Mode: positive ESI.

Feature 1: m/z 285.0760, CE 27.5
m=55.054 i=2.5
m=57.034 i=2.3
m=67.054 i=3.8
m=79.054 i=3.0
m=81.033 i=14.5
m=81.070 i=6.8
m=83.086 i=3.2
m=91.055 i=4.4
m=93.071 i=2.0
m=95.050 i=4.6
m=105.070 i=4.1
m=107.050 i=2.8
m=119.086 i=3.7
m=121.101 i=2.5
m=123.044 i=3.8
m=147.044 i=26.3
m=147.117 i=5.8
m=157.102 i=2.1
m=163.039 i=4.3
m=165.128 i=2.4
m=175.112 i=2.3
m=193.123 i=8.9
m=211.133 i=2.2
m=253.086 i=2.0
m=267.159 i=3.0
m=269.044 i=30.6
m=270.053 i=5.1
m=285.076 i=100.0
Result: C16H13O5+; most likely C16H12O5 as [M+H]+. No structure assigned.
Chance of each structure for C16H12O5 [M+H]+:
inermin, Oc1ccc2c(c1)OCC1c3cc4c(cc3OC21)OCO4 46%
Oc1ccc2c(c1)C1Oc3cc4c(cc3C1CO2)OCO4 3%
other 51%
Peak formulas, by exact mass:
55.054 C4H7+
57.034 C3H5O+
67.054 C5H7+
79.054 C6H7+
81.033 C5H5O+
91.055 C7H7+ loss of C9H6O5
95.050 C6H7O+ loss of C10H6O4
105.070 C8H9+ loss of C8H4O5
107.050 C7H7O+ loss of C9H6O4
123.044 C7H7O2+ loss of C9H6O3
147.044 C9H7O2+ loss of C7H6O3
163.039 C9H7O3+ loss of C7H6O2
269.044 C15H9O5+ loss of CH4
270.053 C15H10O5+•
285.076 C16H13O5+ precursor

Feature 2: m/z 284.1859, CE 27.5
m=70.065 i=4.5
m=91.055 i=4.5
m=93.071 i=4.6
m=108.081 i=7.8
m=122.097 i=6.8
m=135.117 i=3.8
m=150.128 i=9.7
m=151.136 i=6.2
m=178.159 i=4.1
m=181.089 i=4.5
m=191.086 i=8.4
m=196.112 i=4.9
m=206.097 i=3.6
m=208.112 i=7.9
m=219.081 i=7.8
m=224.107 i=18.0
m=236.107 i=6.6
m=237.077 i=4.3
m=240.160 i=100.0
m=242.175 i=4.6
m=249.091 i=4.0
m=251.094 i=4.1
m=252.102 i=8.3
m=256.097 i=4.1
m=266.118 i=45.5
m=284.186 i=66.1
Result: Tentative composition C15H26NO4+.
Peak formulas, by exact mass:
70.065 C4H8N+
91.055 C7H7+ loss of C8H19NO4
93.071 C7H9+ loss of C8H17NO4
108.081 C7H10N+ loss of C8H16O4
122.097 C8H12N+ loss of C7H14O4
150.128 C10H16N+ loss of C5H10O4
178.159 C12H20N+ loss of C3H6O4
196.112 C14H14N+ loss of CH12O4
240.160 C13H22NO3+ loss of C2H4O
242.175 C13H24NO3+ loss of C2H2O
284.186 C15H26NO4+ precursor

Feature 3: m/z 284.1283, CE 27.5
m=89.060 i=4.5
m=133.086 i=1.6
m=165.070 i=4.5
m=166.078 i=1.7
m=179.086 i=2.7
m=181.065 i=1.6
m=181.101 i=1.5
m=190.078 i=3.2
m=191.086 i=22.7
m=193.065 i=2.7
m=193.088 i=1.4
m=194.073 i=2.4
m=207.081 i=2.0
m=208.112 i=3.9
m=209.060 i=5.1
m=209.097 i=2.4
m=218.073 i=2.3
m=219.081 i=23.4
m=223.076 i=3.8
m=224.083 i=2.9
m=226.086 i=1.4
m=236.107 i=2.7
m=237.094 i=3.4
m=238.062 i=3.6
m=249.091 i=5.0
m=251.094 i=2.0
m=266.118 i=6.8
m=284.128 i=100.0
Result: Tentatively Erythrocarine, OC1C=CC2=CCN3CCc4cc5c(cc4C23C1)OCO5 (C17H17NO3, [M+H]+).
Chance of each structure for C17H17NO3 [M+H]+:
Erythrocarine, OC1C=CC2=CCN3CCc4cc5c(cc4C23C1)OCO5 61%
other 39%
Peak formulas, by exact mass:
165.070 C13H9+ loss of C4H9NO3
179.086 C14H11+ loss of C3H7NO3
181.065 C13H9O+ loss of C4H9NO2
181.101 C14H13+ loss of C3H5NO3
190.078 C15H10+•
191.086 C15H11+ loss of C2H7NO3
193.065 C14H9O+ loss of C3H9NO2
194.073 C14H10O+•
207.081 C15H11O+ loss of C2H7NO2
208.112 C15H14N+ loss of C2H4O3
209.060 C14H9O2+ loss of C3H9NO
209.097 C15H13O+ loss of C2H5NO2
219.081 C16H11O+ loss of CH7NO2
223.076 C15H11O2+ loss of C2H7NO
224.083 C15H12O2+•
226.086 C14H12NO2+ loss of C3H6O
236.107 C16H14NO+ loss of CH4O2
238.062 C15H10O3+•
249.091 C17H13O2+ loss of H2O + NH3
266.118 C17H16NO2+ loss of H2O
284.128 C17H18NO3+ precursor

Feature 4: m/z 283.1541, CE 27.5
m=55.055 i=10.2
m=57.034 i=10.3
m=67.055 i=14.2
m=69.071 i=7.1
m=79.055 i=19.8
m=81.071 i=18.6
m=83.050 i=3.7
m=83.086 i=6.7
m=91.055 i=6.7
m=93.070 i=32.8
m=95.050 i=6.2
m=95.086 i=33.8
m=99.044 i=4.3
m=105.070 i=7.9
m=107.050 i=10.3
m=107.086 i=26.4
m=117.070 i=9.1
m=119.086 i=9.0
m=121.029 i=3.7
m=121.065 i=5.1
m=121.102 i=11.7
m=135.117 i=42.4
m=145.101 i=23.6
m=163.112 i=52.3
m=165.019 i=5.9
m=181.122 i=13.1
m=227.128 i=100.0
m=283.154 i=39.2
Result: C15H23O5+; most likely C15H22O5 as [M+H]+. No structure assigned.
Peak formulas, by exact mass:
55.055 C4H7+
57.034 C3H5O+
67.055 C5H7+
69.071 C5H9+
79.055 C6H7+
81.071 C6H9+
83.086 C6H11+
91.055 C7H7+ loss of C8H16O5
93.070 C7H9+ loss of C8H14O5
95.050 C6H7O+ loss of C9H16O4
95.086 C7H11+ loss of C8H12O5
99.044 C5H7O2+ loss of C10H16O3
105.070 C8H9+ loss of C7H14O5
107.050 C7H7O+ loss of C8H16O4
107.086 C8H11+ loss of C7H12O5
117.070 C9H9+ loss of C6H14O5
119.086 C9H11+ loss of C6H12O5
121.065 C8H9O+ loss of C7H14O4
121.102 C9H13+ loss of C6H10O5
135.117 C10H15+ loss of C5H8O5
145.101 C11H13+ loss of C4H10O5
163.112 C11H15O+ loss of C4H8O4
181.122 C11H17O2+ loss of C4H6O3
227.128 C12H19O4+ loss of C3H4O
283.154 C15H23O5+ precursor

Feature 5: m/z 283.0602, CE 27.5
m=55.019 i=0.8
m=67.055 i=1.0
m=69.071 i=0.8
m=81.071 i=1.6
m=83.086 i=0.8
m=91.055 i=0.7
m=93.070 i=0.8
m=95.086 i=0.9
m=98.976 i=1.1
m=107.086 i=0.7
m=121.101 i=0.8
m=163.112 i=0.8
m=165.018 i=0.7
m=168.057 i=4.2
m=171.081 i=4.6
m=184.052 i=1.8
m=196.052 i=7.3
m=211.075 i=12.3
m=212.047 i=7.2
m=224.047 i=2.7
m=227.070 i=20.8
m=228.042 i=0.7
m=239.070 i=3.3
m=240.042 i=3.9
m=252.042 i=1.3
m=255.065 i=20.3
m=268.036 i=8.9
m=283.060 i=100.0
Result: Tentatively 9-O-Methylcoumestrol, COc1ccc2c(c1)oc1c3ccc(O)cc3oc(=O)c21 or a related isomer (C16H10O5, [M+H]+). Likely class: Isoflavonoids.
Chance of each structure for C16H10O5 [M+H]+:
9-O-Methylcoumestrol, COc1ccc2c(c1)oc1c3ccc(O)cc3oc(=O)c21 27%
3-O-Methylcoumestrol, COc1ccc2c(c1)oc(=O)c1c3ccc(O)cc3oc21 13%
8-hydroxy-3-methoxy-[1]benzofuro[3,2-c]chromen-6-one, COc1ccc2c(c1)oc(=O)c1c3cc(O)ccc3oc21 9%
other 51%
Peak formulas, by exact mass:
168.057 C12H8O+•
196.052 C13H8O2+•
211.075 C14H11O2+ loss of C2O3
212.047 C13H8O3+•
224.047 C14H8O3+•
227.070 C14H11O3+ loss of C2O2
239.070 C15H11O3+ loss of CO2
240.042 C14H8O4+•
255.065 C15H11O4+ loss of CO
268.036 C15H8O5+•
283.060 C16H11O5+ precursor

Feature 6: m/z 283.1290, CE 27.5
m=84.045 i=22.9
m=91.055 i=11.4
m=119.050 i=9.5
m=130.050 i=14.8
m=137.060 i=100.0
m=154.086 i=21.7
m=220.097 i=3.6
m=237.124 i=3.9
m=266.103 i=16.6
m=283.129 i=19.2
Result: Tentatively NC(CCC(=O)NCCc1ccc(O)c(O)c1)C(=O)O (C13H18N2O5, [M+H]+). Likely class: Carboxylic acids and derivatives.
Chance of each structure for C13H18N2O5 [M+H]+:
NC(CCC(=O)NCCc1ccc(O)c(O)c1)C(=O)O 57%
NC(=O)CCC(NCCc1ccc(O)c(O)c1)C(=O)O 3%
other 40%
Peak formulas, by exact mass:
84.045 C4H6NO+ loss of C9H13NO4
91.055 C7H7+ loss of C6H12N2O5
119.050 C8H7O+ loss of C5H12N2O4
130.050 C5H8NO3+ loss of C8H11NO2
137.060 C8H9O2+ loss of C5H10N2O3
154.086 C8H12NO2+ loss of C5H7NO3
266.103 C13H16NO5+ loss of NH3
283.129 C13H19N2O5+ precursor

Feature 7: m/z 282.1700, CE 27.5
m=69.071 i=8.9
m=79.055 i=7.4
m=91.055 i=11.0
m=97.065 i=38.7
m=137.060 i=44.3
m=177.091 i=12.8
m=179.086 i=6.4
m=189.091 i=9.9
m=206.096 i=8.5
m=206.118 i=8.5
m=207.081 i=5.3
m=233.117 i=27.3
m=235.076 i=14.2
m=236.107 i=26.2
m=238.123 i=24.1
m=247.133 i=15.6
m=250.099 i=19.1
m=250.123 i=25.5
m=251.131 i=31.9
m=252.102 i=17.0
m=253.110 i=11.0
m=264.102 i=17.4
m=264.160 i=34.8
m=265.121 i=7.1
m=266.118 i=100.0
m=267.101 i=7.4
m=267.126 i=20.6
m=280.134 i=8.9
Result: Precursor loses H2O to 264.160, H2O + NH3 to 247.133. Small ions: 97.065 C6H9O+, 91.055 C7H7+, 79.055 C6H7+.

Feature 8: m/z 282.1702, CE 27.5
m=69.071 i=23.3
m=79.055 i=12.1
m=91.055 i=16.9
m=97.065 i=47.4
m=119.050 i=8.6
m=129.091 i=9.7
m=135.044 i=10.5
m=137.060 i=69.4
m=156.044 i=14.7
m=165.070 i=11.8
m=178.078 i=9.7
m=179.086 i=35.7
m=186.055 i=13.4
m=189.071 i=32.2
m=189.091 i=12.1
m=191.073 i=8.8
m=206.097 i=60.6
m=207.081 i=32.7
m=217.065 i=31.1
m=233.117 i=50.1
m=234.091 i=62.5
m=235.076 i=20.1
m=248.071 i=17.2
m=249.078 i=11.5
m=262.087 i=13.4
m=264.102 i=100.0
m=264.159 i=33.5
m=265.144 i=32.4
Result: Ion formula C15H24NO4+; adduct and structure open.

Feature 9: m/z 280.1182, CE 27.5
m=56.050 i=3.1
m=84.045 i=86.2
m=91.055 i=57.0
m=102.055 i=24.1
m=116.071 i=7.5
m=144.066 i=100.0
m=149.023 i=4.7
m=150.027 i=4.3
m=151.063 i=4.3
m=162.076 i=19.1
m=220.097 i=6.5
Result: Tentatively 5-methoxy-5-oxo-4-[(2-phenylacetyl)amino]pentanoic acid, COC(=O)C(CCC(=O)O)NC(=O)Cc1ccccc1 or a related isomer (C14H17NO5, [M+H]+). Likely class: Carboxylic acids and derivatives.
Chance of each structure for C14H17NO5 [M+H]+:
5-methoxy-5-oxo-4-[(2-phenylacetyl)amino]pentanoic acid, COC(=O)C(CCC(=O)O)NC(=O)Cc1ccccc1 39%
other 61%
Peak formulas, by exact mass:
84.045 C4H6NO+ loss of C10H12O4
91.055 C7H7+ loss of C7H11NO5
102.055 C4H8NO2+ loss of C10H10O3
116.071 C5H10NO2+ loss of C9H8O3
144.066 C6H10NO3+ loss of C8H8O2
149.023 C8H5O3+ loss of C6H13NO2
162.076 C6H12NO4+ loss of C8H6O
220.097 C12H14NO3+ loss of C2H4O2

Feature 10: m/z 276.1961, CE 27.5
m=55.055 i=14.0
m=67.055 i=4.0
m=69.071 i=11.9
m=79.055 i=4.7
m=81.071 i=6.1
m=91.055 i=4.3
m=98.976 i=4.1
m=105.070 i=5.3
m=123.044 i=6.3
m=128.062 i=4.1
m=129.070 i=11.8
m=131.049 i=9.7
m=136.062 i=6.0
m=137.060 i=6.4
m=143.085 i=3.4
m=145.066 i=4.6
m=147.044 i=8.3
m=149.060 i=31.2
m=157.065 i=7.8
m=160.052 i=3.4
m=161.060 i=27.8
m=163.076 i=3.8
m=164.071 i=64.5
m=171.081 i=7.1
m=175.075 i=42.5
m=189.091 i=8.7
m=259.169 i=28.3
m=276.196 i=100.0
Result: C17H26NO2+; most likely C17H25NO2 as [M+H]+. No structure assigned.
Chance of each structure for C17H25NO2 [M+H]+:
CCCCCC=CCC1NCCc2cc(O)c(O)cc21 (in silico) 19%
CC(C)CC1CCC2c3cc(O)c(O)cc3CCN2C1 5%
other 76%
Peak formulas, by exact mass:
55.055 C4H7+
67.055 C5H7+
69.071 C5H9+
79.055 C6H7+ loss of C11H19NO2
81.071 C6H9+ loss of C11H17NO2
91.055 C7H7+ loss of C10H19NO2
105.070 C8H9+ loss of C9H17NO2
123.044 C7H7O2+ loss of C10H19N
129.070 C10H9+ loss of C7H17NO2
131.049 C9H7O+ loss of C8H19NO
137.060 C8H9O2+ loss of C9H17N
143.085 C11H11+ loss of C6H15NO2
145.066 C10H9O+ loss of C7H17NO
147.044 C9H7O2+ loss of C8H19N
149.060 C9H9O2+ loss of C8H17N
161.060 C10H9O2+ loss of C7H17N
163.076 C10H11O2+ loss of C7H15N
164.071 C9H10NO2+ loss of C8H16
175.075 C11H11O2+ loss of C6H15N
189.091 C12H13O2+ loss of C5H13N
259.169 C17H23O2+ loss of NH3
276.196 C17H26NO2+ precursor

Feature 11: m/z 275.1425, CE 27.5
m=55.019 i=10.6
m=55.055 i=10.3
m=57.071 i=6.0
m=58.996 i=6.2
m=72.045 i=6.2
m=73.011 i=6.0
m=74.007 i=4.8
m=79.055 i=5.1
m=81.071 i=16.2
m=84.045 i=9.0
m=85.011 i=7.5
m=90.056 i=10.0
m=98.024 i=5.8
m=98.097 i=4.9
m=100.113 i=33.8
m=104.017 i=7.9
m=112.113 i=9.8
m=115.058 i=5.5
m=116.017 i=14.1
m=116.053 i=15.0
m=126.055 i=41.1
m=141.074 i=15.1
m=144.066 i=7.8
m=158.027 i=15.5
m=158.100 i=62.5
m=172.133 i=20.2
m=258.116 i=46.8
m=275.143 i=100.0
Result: C12H23N2O3S+; most likely C12H22N2O3S as [M+H]+. No structure assigned.
Peak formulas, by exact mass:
55.019 C3H3O+
55.055 C4H7+
57.071 C4H9+
58.996 C2H3S+
72.045 C3H6NO+
73.011 C3H5S+
74.007 C2H4NS+
79.055 C6H7+ loss of C6H16N2O3S
81.071 C6H9+ loss of C6H14N2O3S
84.045 C4H6NO+ loss of C8H17NO2S
85.011 C4H5S+ loss of C8H18N2O3
90.056 C3H8NO2+ loss of C9H15NOS
98.024 C4H4NO2+ loss of C8H19NOS
98.097 C6H12N+ loss of C6H11NO3S
100.113 C6H14N+ loss of C6H9NO3S
104.017 C3H6NOS+ loss of C9H17NO2
112.113 C7H14N+ loss of C5H9NO3S
115.058 C6H11S+ loss of C6H12N2O3
116.017 C4H6NOS+ loss of C8H17NO2
116.053 C5H10NS+ loss of C7H13NO3
126.055 C6H8NO2+ loss of C6H15NOS
141.074 C8H13S+ loss of C4H10N2O3
144.066 C6H10NO3+ loss of C6H13NS
158.027 C6H8NO2S+ loss of C6H15NO
158.100 C8H16NS+ loss of C4H7NO3
172.133 C9H18NO2+ loss of C3H5NOS
258.116 C12H20NO3S+ loss of NH3
275.143 C12H23N2O3S+ precursor

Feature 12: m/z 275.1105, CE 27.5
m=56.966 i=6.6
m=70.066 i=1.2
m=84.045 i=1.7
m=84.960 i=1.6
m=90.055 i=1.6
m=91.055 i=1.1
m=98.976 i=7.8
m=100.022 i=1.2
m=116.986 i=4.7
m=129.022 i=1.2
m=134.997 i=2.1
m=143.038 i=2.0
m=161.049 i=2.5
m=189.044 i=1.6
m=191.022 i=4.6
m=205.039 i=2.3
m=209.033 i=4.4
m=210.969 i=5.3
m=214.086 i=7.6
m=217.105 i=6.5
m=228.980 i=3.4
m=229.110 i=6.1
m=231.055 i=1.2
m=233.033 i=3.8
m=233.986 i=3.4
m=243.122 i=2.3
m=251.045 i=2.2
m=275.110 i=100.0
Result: Small ions: 91.055 C7H7+, 90.055 C3H8NO2+, 84.045 C4H6NO+, 70.066 C4H8N+.

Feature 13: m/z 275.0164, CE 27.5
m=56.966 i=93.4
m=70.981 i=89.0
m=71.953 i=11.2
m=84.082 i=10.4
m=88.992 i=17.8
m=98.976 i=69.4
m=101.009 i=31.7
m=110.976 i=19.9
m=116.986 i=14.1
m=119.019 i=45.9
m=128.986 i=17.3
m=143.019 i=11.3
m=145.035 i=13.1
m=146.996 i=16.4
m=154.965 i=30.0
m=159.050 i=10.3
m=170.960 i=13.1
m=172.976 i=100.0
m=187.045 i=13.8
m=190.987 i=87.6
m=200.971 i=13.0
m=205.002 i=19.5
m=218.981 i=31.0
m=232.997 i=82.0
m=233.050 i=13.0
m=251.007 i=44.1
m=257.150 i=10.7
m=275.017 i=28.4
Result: Probably not a sample metabolite as such: calcium adduct ion, CaC4H13NO10+.

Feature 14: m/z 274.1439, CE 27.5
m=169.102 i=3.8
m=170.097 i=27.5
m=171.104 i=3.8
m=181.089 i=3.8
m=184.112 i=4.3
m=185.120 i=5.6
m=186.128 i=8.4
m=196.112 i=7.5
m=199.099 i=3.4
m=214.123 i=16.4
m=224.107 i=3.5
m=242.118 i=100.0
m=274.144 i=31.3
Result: Tentatively beta-ERYTHROIDINE, COC1C=CC2=CCN3CCC4=C(CC(=O)OC4)C23C1 (C16H19NO3, [M+H]+).
Chance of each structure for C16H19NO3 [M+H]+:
beta-ERYTHROIDINE, COC1C=CC2=CCN3CCC4=C(CC(=O)OC4)C23C1 69%
other 31%
Peak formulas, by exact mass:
170.097 C12H12N+ loss of C4H8O3
184.112 C13H14N+ loss of C3H6O3
186.128 C13H16N+ loss of C3H4O3
196.112 C14H14N+ loss of C2H6O3
214.123 C14H16NO+ loss of C2H4O2
242.118 C15H16NO2+ loss of CH4O
274.144 C16H20NO3+ precursor

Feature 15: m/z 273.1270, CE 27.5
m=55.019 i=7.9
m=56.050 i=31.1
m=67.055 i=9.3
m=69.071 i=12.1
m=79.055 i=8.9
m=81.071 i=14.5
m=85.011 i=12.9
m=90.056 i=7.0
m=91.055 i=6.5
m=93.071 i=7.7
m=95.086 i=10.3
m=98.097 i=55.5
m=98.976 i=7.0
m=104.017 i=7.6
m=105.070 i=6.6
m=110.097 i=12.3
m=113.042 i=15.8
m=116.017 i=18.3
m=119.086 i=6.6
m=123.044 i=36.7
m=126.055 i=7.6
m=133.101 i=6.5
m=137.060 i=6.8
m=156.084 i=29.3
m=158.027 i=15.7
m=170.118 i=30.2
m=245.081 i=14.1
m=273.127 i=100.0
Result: Small ions: 170.118 C9H16NO2+, 133.101 C10H13+, 126.055 C6H8NO2+, 123.044 C7H7O2+, 119.086 C9H11+, 110.097 C7H12N+, 105.070 C8H9+, 98.097 C6H12N+, 95.086 C7H11+, 93.071 C7H9+, 91.055 C7H7+, 90.056 C3H8NO2+, 81.071 C6H9+.

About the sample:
Study organism: Erythrina variegata
Mass spectrometer: Q Exactive
Title: Reference metabolome of Erythrina variegata, several tissues, redundant spectra removed
